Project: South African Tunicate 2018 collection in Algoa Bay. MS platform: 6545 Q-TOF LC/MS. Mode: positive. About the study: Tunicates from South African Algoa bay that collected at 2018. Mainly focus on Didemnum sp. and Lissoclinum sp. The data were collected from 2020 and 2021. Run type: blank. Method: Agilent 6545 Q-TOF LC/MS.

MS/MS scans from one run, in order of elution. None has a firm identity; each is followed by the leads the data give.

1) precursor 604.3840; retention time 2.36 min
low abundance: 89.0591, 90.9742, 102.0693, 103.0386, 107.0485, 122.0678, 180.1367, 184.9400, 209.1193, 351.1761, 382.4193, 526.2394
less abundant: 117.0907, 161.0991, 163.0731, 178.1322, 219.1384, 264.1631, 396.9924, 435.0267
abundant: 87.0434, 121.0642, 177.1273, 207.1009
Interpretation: [M+NH4]+ of C34H50O8; a weak lead is Cc1cc(CCC(=O)OCCOCCOCCOC(=O)CCc2cc(C)c(O)c(C(C)(C)C)c2)cc(C(C)(C)C)c1O or something close to it. This scan alone may not settle the call. Confidence 0.69.
Fragment ions: 219.1384: C14H19O2+; 207.1009: C12H15O3+; 177.1273: C12H17O+; 121.0642: C8H9O+; 117.0907: C6H13O2+; 107.0485: C7H7O+; 103.0386: C4H7O3+; 87.0434: C4H7O2+
Possible structures for C34H50O8 [M+NH4]+ (probability): Cc1cc(CCC(=O)OCCOCCOCCOC(=O)CCc2cc(C)c(O)c(C(C)(C)C)c2)cc(C(C)(C)C)c1O: 36%; something else: 64%

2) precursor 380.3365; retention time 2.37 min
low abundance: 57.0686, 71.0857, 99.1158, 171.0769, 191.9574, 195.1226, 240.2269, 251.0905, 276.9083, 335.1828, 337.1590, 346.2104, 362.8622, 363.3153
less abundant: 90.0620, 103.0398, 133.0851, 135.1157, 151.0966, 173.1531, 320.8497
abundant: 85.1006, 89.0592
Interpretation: [M+NH4]+ of C20H42O5; a weak lead is 3,6,9,12-Tetraoxatetracosan-1-ol, CCCCCCCCCCCCOCCOCCOCCOCCO or something close to it. Class: Organooxygen compounds. Confidence 0.57.
Fragment ions: 195.1226: C8H19O5+; 173.1531: C10H21O2+; 151.0966: C6H15O4+; 103.0398: C4H7O3+; 99.1158: C7H15+; 85.1006: C6H13+; 71.0857: C5H11+
Possible structures for C20H42O5 [M+NH4]+ (probability): 3,6,9,12-Tetraoxatetracosan-1-ol, CCCCCCCCCCCCOCCOCCOCCOCCO: 40%; 2-[2-[2-[2-(4-methylundecoxy)ethoxy]ethoxy]ethoxy]ethanol, CCCCCCCC(C)CCCOCCOCCOCCOCCO: 5%; something else: 55%

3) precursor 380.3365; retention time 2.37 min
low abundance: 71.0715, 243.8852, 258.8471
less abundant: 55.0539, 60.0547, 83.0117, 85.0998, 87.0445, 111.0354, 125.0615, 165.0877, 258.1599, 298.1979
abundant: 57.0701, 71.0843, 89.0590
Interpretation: [M+NH4]+ of C20H42O5; a weak lead is 3,6,9,12-Tetraoxatetracosan-1-ol, CCCCCCCCCCCCOCCOCCOCCOCCO or something close to it. This scan alone may not settle the call. Confidence 0.69.
Fragment ions: 87.0445: C4H7O2+; 83.0117: C4H3O2+; 57.0701: C4H9+; 55.0539: C4H7+
Possible structures for C20H42O5 [M+NH4]+ (probability): 3,6,9,12-Tetraoxatetracosan-1-ol, CCCCCCCCCCCCOCCOCCOCCOCCO: 69%; something else: 31%

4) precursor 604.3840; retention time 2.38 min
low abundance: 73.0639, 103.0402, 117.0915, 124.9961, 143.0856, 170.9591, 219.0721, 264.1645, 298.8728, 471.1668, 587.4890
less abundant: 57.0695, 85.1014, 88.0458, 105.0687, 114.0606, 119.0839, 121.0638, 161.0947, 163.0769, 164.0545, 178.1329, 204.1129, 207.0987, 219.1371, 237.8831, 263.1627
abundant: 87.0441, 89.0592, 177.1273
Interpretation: Likely Cc1cc(CCC(=O)OCCOCCOCCOC(=O)CCc2cc(C)c(O)c(C(C)(C)C)c2)cc(C(C)(C)C)c1O or a close isomer (C34H50O8, [M+NH4]+). Class: Benzene and substituted derivatives. Confidence 0.74.
Fragment ions: 263.1627: C16H23O3+; 219.1371: C14H19O2+; 177.1273: C12H17O+; 164.0545: C5H10NO5+; 143.0856: C11H11+; 121.0638: C8H9O+; 117.0915: C6H13O2+; 87.0441: C4H7O2+; 85.1014: C6H13+; 73.0639: C4H9O+; 57.0695: C4H9+
Possible structures for C34H50O8 [M+NH4]+ (probability): Cc1cc(CCC(=O)OCCOCCOCCOC(=O)CCc2cc(C)c(O)c(C(C)(C)C)c2)cc(C(C)(C)C)c1O: 43%; something else: 57%

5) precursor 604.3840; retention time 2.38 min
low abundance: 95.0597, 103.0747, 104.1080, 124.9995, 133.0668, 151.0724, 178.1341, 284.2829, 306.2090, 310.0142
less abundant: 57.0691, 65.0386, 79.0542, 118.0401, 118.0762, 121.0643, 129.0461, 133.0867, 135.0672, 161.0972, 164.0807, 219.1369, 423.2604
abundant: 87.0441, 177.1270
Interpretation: Best ion formula, uncertain: C34H54NO8+. Confidence 0.60.
Fragment ions: 423.2604: C23H37NO6+•; 219.1369: C14H19O2+; 177.1270: C12H17O+; 121.0643: C8H9O+; 103.0747: C5H11O2+; 87.0441: C4H7O2+; 79.0542: C6H7+; 65.0386: C5H5+; 57.0691: C4H9+
Possible structures for C34H50O8 [M+NH4]+ (probability): Cc1cc(CCC(=O)OCCOCCOCCOC(=O)CCc2cc(C)c(O)c(C(C)(C)C)c2)cc(C(C)(C)C)c1O: 31%; something else: 69%

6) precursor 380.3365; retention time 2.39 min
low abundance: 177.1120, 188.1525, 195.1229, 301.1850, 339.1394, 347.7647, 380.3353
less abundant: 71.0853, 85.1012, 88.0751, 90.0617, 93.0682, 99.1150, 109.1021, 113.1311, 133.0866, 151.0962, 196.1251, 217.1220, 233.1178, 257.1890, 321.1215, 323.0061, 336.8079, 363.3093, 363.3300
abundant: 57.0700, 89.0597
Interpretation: [M+NH4]+ of C20H42O5; a weak lead is 3,6,9,12-Tetraoxatetracosan-1-ol, CCCCCCCCCCCCOCCOCCOCCOCCO or something close to it. Confidence 0.64.
Fragment ions: 380.3353: precursor; 363.3093: C20H43O5+ (loss of NH3); 195.1229: C8H19O5+; 151.0962: C6H15O4+; 109.1021: C8H13+; 85.1012: C6H13+; 71.0853: C5H11+; 57.0700: C4H9+
Possible structures for C20H42O5 [M+NH4]+ (probability): 3,6,9,12-Tetraoxatetracosan-1-ol, CCCCCCCCCCCCOCCOCCOCCOCCO: 43%; something else: 57%

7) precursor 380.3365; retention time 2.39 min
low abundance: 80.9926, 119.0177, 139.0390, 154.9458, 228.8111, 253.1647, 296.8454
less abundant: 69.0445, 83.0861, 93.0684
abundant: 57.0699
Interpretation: [M+NH4]+ of C20H42O5; a weak lead is 3,6,9,12-Tetraoxatetracosan-1-ol, CCCCCCCCCCCCOCCOCCOCCOCCO or something close to it. This scan alone may not settle the call. Confidence 0.69.
Fragment ions: 83.0861: C6H11+; 57.0699: C4H9+
Possible structures for C20H42O5 [M+NH4]+ (probability): 3,6,9,12-Tetraoxatetracosan-1-ol, CCCCCCCCCCCCOCCOCCOCCOCCO: 69%; something else: 31%

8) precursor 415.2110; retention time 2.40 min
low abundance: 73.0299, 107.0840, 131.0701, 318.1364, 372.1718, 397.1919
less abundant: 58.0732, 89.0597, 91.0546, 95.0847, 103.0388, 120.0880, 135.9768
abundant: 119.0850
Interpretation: Best ion formula, uncertain: C24H31O6+. Confidence 0.81.
Fragment ions: 131.0701: C6H11O3+; 119.0850: C9H11+; 103.0388: C4H7O3+; 95.0847: C7H11+; 91.0546: C7H7+
Possible structures for C24H30O6 [M+H]+ (probability): Dimethyldibenzylidene sorbitol, Cc1ccc(C2OC3COC(c4ccc(C)c(C)c4)OC3C(C(O)CO)O2)cc1C: 14%; something else: 86%

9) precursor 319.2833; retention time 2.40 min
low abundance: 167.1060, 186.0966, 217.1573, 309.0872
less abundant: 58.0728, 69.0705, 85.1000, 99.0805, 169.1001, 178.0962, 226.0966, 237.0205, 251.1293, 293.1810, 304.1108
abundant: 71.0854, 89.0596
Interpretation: Fragments with one fitting formula: 99.0805 C6H11O+, 89.0596 C4H9O2+, 71.0854 C5H11+, 69.0705 C5H9+. Possible markers: 89.0596 (polyethylene glycol unit).

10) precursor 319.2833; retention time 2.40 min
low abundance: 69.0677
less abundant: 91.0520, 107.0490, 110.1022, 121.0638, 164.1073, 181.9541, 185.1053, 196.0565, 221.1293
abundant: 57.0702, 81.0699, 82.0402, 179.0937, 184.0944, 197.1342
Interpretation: Best ion formula, uncertain: C18H39O4+. This spectrum alone may not be enough to confirm it. Some main peaks are unassigned, so the spectrum may be mixed.

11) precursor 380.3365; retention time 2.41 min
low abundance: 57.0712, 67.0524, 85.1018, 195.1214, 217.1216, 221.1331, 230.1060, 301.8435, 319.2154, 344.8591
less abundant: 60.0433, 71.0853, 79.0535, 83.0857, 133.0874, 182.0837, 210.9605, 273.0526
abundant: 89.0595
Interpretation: Likely 3,6,9,12-Tetraoxatetracosan-1-ol, CCCCCCCCCCCCOCCOCCOCCOCCO or a close isomer (C20H42O5, [M+NH4]+). Confidence 0.74.
Fragment ions: 85.1018: C6H13+; 83.0857: C6H11+; 79.0535: C6H7+; 71.0853: C5H11+
Possible structures for C20H42O5 [M+NH4]+ (probability): 3,6,9,12-Tetraoxatetracosan-1-ol, CCCCCCCCCCCCOCCOCCOCCOCCO: 74%; something else: 26%

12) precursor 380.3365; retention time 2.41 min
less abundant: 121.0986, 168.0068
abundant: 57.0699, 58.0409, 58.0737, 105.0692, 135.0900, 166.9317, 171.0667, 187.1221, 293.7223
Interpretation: Best ion formula, uncertain: C20H46NO5+. This scan alone may not settle the call.

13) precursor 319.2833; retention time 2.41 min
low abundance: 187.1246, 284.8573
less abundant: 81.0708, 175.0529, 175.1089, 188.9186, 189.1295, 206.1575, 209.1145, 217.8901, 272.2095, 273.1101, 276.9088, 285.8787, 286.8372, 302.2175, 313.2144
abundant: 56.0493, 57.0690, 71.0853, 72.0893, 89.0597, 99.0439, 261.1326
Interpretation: Fragments with one fitting formula: 89.0597 C4H9O2+, 71.0853 C5H11+, 57.0690 C4H9+, 56.0493 C3H6N+. Possible markers: 89.0597 (polyethylene glycol unit).

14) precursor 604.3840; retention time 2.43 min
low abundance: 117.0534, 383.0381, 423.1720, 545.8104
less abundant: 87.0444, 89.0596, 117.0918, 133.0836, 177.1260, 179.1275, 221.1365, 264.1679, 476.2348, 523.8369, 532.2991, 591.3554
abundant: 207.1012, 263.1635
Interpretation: [M+NH4]+ of C34H50O8; a weak lead is Cc1cc(CCC(=O)OCCOCCOCCOC(=O)CCc2cc(C)c(O)c(C(C)(C)C)c2)cc(C(C)(C)C)c1O or something close to it. This scan alone may not settle the call. Confidence 0.69.
Fragment ions: 263.1635: C16H23O3+; 207.1012: C12H15O3+; 179.1275: C8H19O4+; 117.0918: C6H13O2+; 87.0444: C4H7O2+
Possible structures for C34H50O8 [M+NH4]+ (probability): Cc1cc(CCC(=O)OCCOCCOCCOC(=O)CCc2cc(C)c(O)c(C(C)(C)C)c2)cc(C(C)(C)C)c1O: 35%; something else: 65%

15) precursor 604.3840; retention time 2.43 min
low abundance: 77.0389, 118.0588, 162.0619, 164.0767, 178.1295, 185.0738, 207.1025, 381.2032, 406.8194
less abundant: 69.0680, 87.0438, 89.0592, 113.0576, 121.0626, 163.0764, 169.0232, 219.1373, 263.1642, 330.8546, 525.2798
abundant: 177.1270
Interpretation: Likely Cc1cc(CCC(=O)OCCOCCOCCOC(=O)CCc2cc(C)c(O)c(C(C)(C)C)c2)cc(C(C)(C)C)c1O or a close isomer (C34H50O8, [M+NH4]+). Class: Benzene and substituted derivatives. Confidence 0.74.
Fragment ions: 263.1642: C16H23O3+; 219.1373: C14H19O2+; 207.1025: C12H15O3+; 177.1270: C12H17O+; 87.0438: C4H7O2+; 77.0389: C6H5+
Possible structures for C34H50O8 [M+NH4]+ (probability): Cc1cc(CCC(=O)OCCOCCOCCOC(=O)CCc2cc(C)c(O)c(C(C)(C)C)c2)cc(C(C)(C)C)c1O: 44%; something else: 56%
